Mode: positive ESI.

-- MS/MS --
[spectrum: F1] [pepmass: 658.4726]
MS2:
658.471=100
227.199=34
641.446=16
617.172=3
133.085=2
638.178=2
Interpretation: [M+NH4]+ of C32H64O12; probably CCCCCCCCCCCC(=O)OCCOCCOCCOCCOCCOCCOCCOCCOCCOCCO or a near isomer. Likely class: Fatty Acyls. It comes off at 1.2 min.
Chance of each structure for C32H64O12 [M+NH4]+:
- CCCCCCCCCCCC(=O)OCCOCCOCCOCCOCCOCCOCCOCCOCCOCCO 0.72
- other 0.28
Peak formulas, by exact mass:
- 658.471: C32H68NO12+ (precursor)
- 641.446: C32H65O12+ loss of NH3
- 227.199: C14H27O2+
- 133.085: C6H13O3+

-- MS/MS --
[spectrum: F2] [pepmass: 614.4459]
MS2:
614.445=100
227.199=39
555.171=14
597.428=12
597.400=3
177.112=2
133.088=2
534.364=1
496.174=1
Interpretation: [M+NH4]+ of C30H60O11; a weak lead is CCCCCCCCCCCC(=O)OCCOCCOCCOCCOCCOCCOCCOCCOCCO or something close to it. It comes off at 1.2 min.
Chance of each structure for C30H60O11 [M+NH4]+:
- CCCCCCCCCCCC(=O)OCCOCCOCCOCCOCCOCCOCCOCCOCCO 0.64
- other 0.36
Peak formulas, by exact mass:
- 614.445: C30H64NO11+ (precursor)
- 227.199: C14H27O2+
- 177.112: C8H17O4+

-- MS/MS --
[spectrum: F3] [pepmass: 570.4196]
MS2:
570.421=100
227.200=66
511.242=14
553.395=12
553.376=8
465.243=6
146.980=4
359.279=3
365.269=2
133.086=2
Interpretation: [M+NH4]+ of C28H56O10; a weak lead is CCCCCCCCCCCC(=O)OCCOCCOCCOCCOCCOCCOCCOCCO or something close to it. It comes off at 1.2 min.
Chance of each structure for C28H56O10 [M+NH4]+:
- CCCCCCCCCCCC(=O)OCCOCCOCCOCCOCCOCCOCCOCCO 0.60
- other 0.40
Peak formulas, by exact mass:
- 570.421: C28H60NO10+ (precursor)
- 553.395: C28H57O10+ loss of NH3
- 227.200: C14H27O2+

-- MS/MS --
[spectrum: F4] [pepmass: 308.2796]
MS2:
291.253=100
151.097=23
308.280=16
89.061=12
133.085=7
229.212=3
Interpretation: Tentative composition C16H38NO4+. It comes off at 1.2 min.
Chance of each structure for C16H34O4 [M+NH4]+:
- 2-[2-(2-decoxyethoxy)ethoxy]ethanol, CCCCCCCCCCOCCOCCOCCO 0.20
- 2-[2-[2-(3-methylnonoxy)ethoxy]ethoxy]ethanol, CCCCCCC(C)CCOCCOCCOCCO 0.04
- 2-[2-[2-(8-methylnonoxy)ethoxy]ethoxy]ethanol, CC(C)CCCCCCCOCCOCCOCCO 0.04
- 2-[2-[2-(2-methylnonoxy)ethoxy]ethoxy]ethanol, CCCCCCCC(C)COCCOCCOCCO 0.03
- other 0.69
Peak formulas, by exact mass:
- 308.280: C16H38NO4+ (precursor)
- 291.253: C16H35O4+ loss of NH3
- 151.097: C6H15O4+

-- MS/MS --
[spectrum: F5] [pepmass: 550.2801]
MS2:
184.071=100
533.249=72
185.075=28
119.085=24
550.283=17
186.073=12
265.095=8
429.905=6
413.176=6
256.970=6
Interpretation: Tentative composition C27H44NNaO7P+. What was isolated is the M+2 isotope of that ion. It comes off at 1.3 min.

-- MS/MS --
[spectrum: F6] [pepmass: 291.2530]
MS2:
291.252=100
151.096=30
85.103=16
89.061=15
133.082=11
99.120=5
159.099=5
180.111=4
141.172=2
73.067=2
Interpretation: Tentative composition C16H35O4+. This scan alone may not settle the call. It comes off at 1.2 min.

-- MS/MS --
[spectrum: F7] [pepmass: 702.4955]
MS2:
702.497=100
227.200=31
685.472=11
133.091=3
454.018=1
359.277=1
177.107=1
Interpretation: [M+NH4]+ of C34H68O13; probably CCCCCCCCCCCC(=O)OCCOCCOCCOCCOCCOCCOCCOCCOCCOCCOCCO or a near isomer. Likely class: Fatty Acyls. It comes off at 1.2 min.
Chance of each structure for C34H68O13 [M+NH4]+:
- CCCCCCCCCCCC(=O)OCCOCCOCCOCCOCCOCCOCCOCCOCCOCCOCCO 0.73
- other 0.27
Peak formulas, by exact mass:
- 702.497: C34H72NO13+ (precursor)
- 685.472: C34H69O13+ loss of NH3
- 227.200: C14H27O2+

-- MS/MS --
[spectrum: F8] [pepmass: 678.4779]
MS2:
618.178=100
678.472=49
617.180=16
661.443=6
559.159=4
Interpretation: Tentative composition C35H68NO11+. Some main peaks are unassigned, so the spectrum may be mixed. It comes off at 1.3 min.

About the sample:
Organism or sample type: Homo sapiens
Material: plasma
Dataset: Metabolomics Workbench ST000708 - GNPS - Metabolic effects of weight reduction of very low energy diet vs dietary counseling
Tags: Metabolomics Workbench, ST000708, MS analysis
